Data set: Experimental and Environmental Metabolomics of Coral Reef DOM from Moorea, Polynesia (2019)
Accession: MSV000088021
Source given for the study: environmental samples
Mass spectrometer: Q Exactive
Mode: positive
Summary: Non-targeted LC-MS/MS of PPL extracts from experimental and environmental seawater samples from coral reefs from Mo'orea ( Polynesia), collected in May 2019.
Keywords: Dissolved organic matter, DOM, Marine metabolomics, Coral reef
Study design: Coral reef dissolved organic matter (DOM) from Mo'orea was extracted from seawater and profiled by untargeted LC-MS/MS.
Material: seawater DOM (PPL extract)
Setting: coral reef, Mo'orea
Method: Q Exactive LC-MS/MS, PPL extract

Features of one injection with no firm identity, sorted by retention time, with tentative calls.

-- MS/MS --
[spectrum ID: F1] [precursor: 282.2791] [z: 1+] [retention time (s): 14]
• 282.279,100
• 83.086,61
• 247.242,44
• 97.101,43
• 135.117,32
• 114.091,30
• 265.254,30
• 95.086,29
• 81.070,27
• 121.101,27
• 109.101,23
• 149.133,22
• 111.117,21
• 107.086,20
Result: Tentatively the lipid FA 18:1 amide (C18H35NO, [M+H]+).
Annotated peaks: m/z 81.070 C6H9+; m/z 83.086 C6H11+; m/z 95.086 C7H11+; m/z 97.101 C7H13+; m/z 107.086 C8H11+; m/z 109.101 C8H13+; m/z 111.117 C8H15+; m/z 114.091 C6H12NO+; m/z 121.101 C9H13+; m/z 135.117 C10H15+; m/z 149.133 C11H17+; m/z 247.242 C18H31+; m/z 282.279 C18H36NO+ (precursor)

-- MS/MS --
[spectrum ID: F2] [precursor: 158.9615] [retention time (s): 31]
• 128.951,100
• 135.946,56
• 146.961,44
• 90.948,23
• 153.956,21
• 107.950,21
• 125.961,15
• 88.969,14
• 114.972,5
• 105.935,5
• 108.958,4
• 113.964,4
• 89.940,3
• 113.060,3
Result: Likely inorganic or metal-containing ion.

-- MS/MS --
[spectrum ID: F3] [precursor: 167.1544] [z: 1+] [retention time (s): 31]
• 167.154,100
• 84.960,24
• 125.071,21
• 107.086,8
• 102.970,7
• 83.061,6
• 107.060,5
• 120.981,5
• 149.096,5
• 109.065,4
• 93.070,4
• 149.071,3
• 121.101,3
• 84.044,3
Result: Tentative composition C10H19N2+. This spectrum alone may not be enough to confirm it.

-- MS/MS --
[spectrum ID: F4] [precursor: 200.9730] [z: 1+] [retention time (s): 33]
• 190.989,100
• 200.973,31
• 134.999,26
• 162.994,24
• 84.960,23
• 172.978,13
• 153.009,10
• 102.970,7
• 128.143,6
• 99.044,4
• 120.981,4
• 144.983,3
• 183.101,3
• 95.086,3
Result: Probably not a sample metabolite as such: calcium adduct ion, CaC8H3NO3+.

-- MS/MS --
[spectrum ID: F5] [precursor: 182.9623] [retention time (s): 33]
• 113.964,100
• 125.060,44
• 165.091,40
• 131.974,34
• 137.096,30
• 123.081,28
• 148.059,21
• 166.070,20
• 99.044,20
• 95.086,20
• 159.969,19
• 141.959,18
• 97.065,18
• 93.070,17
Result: Likely inorganic or metal-containing ion. A better scan would help confirm this.

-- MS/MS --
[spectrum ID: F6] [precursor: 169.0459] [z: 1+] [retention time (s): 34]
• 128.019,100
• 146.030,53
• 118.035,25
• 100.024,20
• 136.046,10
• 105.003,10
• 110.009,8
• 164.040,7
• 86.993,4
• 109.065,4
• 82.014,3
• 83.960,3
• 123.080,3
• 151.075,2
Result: Probably not a sample metabolite as such: magnesium adduct ion, MgC5H9N2O3+.

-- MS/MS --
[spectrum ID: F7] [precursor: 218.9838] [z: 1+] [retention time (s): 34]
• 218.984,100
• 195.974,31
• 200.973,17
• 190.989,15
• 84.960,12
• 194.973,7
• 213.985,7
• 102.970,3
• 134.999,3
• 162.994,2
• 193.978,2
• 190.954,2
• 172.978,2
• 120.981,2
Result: Likely inorganic or metal-containing ion.

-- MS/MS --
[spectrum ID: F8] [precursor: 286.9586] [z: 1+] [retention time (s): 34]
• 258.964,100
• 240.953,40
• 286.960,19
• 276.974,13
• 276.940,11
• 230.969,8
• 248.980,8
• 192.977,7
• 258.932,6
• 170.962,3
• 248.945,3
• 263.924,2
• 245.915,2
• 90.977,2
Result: Likely inorganic or metal-containing ion.

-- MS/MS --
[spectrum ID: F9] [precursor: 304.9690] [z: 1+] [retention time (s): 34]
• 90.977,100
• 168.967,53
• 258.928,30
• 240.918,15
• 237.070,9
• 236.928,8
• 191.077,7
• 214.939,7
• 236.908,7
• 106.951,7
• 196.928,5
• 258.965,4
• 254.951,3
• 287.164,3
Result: Likely inorganic or metal-containing ion.

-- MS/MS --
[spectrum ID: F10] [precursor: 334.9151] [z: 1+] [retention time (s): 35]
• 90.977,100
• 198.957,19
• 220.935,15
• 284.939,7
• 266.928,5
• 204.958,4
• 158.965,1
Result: Likely inorganic or metal-containing ion.

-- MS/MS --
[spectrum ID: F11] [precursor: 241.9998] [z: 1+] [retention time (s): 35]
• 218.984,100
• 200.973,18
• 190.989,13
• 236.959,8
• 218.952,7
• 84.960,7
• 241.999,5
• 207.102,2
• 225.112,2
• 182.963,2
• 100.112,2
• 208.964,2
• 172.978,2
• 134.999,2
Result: Likely inorganic or metal-containing ion.

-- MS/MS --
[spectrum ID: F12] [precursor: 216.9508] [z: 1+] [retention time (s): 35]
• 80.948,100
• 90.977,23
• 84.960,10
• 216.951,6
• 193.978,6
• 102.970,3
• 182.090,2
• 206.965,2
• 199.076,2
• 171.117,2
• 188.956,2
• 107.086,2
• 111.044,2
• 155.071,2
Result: Likely inorganic or metal-containing ion.

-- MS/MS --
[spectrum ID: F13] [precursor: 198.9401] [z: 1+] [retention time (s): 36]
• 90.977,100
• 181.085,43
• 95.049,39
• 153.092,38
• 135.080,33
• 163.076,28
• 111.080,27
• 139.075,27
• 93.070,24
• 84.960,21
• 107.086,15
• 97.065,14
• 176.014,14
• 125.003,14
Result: Likely inorganic or metal-containing ion. A better scan would help confirm this.

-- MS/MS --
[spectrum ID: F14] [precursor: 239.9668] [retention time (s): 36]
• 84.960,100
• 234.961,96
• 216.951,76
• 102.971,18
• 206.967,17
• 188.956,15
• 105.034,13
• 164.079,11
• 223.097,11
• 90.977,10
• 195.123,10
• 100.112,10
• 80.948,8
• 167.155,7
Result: Likely inorganic or metal-containing ion.

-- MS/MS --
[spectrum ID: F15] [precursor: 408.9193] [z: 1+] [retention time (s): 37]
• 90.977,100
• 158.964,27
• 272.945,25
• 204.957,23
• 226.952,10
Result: Likely inorganic or metal-containing ion.

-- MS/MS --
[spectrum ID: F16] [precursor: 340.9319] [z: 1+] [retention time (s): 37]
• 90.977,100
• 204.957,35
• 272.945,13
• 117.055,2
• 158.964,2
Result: Likely inorganic or metal-containing ion.

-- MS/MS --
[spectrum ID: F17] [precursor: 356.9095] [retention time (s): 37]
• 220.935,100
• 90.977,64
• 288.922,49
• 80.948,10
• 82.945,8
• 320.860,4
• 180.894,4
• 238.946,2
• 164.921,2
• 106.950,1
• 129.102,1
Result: Likely inorganic or metal-containing ion. A better scan would help confirm this.

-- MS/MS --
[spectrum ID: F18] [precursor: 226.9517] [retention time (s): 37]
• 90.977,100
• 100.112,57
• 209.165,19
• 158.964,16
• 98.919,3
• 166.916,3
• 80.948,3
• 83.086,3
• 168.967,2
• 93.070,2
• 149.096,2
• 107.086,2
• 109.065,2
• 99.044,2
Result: Probably not a sample metabolite as such: salt cluster ion, C3H3O6Na4+. A better scan would help confirm this.

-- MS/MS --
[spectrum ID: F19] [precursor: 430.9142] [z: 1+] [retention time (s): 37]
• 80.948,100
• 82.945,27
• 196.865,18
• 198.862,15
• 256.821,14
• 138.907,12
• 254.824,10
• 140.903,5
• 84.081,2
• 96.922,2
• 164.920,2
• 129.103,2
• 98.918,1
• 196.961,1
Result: Likely inorganic or metal-containing ion.

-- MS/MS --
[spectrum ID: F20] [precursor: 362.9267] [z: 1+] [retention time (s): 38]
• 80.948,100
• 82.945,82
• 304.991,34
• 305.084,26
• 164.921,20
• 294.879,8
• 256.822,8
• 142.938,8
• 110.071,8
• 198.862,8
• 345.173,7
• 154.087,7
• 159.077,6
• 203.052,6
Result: Likely inorganic or metal-containing ion.

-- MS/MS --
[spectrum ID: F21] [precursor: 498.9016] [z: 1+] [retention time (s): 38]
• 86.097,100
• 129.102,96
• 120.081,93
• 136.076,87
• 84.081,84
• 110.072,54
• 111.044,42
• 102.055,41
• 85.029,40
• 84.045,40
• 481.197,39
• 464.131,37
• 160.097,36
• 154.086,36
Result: Likely inorganic or metal-containing ion. A better scan would help confirm this.

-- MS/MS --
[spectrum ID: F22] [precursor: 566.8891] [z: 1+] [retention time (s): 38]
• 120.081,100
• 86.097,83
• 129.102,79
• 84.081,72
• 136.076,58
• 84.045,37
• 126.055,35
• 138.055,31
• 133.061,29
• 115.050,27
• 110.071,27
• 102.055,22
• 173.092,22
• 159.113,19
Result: Likely inorganic or metal-containing ion. A better scan would help confirm this.

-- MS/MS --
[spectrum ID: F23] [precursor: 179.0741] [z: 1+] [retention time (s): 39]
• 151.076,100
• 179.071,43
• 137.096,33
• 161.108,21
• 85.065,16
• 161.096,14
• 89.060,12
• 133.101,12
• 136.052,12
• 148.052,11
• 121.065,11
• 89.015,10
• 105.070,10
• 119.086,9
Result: Small ions: 89.060 C4H9O2+, 85.065 C5H9O+.

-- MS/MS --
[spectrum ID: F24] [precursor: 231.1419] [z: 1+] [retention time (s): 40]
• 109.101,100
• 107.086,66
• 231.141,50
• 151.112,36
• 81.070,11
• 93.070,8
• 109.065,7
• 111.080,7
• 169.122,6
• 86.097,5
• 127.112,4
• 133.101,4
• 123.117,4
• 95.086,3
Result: Tentative composition C12H23O2S+. A better scan would help confirm this.
Annotated peaks: m/z 81.070 C6H9+; m/z 93.070 C7H9+; m/z 107.086 C8H11+; m/z 109.065 C7H9O+; m/z 109.101 C8H13+; m/z 111.080 C7H11O+; m/z 151.112 C10H15O+; m/z 169.122 C10H17O2+; m/z 231.141 C12H23O2S+ (precursor)

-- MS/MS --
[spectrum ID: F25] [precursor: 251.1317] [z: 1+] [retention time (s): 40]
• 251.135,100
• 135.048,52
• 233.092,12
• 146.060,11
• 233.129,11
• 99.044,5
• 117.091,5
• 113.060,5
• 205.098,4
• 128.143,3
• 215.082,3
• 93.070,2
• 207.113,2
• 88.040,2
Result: Small ions: 117.091 C6H13O2+.

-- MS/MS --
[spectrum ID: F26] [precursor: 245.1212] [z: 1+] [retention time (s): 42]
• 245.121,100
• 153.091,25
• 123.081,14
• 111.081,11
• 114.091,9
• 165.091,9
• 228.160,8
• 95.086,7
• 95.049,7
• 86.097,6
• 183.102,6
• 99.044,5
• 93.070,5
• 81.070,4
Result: Small ions: 153.091 C9H13O2+, 111.081 C7H11O+, 99.044 C5H7O2+, 95.086 C7H11+, 95.049 C6H7O+, 93.070 C7H9+, 81.070 C6H9+.

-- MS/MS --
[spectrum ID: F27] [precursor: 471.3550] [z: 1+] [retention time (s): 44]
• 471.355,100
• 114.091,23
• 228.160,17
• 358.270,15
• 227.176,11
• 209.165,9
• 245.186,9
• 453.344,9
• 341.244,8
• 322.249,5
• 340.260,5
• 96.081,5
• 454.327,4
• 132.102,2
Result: Tentatively NCCCCCC(=O)NCCCCCC(=O)NCCCCCC(=O)NCCCCCC(=O)O or a related isomer (C24H46N4O5, [M+H]+). Likely class: Fatty Acyls.
Possible structures for C24H46N4O5 [M+H]+ (probability): 0.45 NCCCCCC(=O)NCCCCCC(=O)NCCCCCC(=O)NCCCCCC(=O)O; 0.55 other
Annotated peaks: m/z 96.081 C6H10N+; m/z 114.091 C6H12NO+; m/z 132.102 C6H14NO2+; m/z 209.165 C12H21N2O+; m/z 227.176 C12H23N2O2+; m/z 228.160 C12H22NO3+; m/z 245.186 C12H25N2O3+; m/z 322.249 C18H32N3O2+; m/z 340.260 C18H34N3O3+; m/z 341.244 C18H33N2O4+; m/z 358.270 C18H36N3O4+; m/z 453.344 C24H45N4O4+; m/z 454.327 C24H44N3O5+; m/z 471.355 C24H47N4O5+ (precursor)

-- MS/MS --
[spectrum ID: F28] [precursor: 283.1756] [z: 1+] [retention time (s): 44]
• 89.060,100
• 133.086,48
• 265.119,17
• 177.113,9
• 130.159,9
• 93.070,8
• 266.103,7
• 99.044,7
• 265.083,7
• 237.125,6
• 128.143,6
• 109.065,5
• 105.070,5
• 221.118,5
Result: Small ions: 133.086 C6H13O3+, 130.159 C8H20N+, 128.143 C8H18N+, 89.060 C4H9O2+. Often a marker: 133.086 (polyethylene glycol unit), 89.060 (polyethylene glycol unit); isomers are possible. Candidate ion formulas, none certain: C12H27O7+ (54% of fragment height). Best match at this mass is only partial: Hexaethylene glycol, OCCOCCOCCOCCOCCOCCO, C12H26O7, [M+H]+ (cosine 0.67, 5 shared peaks).

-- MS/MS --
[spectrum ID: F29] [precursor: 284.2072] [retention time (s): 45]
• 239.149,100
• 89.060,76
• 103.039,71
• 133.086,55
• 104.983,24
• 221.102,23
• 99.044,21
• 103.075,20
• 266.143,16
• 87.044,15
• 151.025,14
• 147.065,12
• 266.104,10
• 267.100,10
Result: Ion C12H30NO6+, likely [M+NH4]+ of C12H26O6; structure open.
Annotated peaks: m/z 87.044 C4H7O2+; m/z 89.060 C4H9O2+; m/z 99.044 C5H7O2+; m/z 103.039 C4H7O3+; m/z 103.075 C5H11O2+; m/z 133.086 C6H13O3+; m/z 147.065 C6H11O4+; m/z 239.149 C10H23O6+
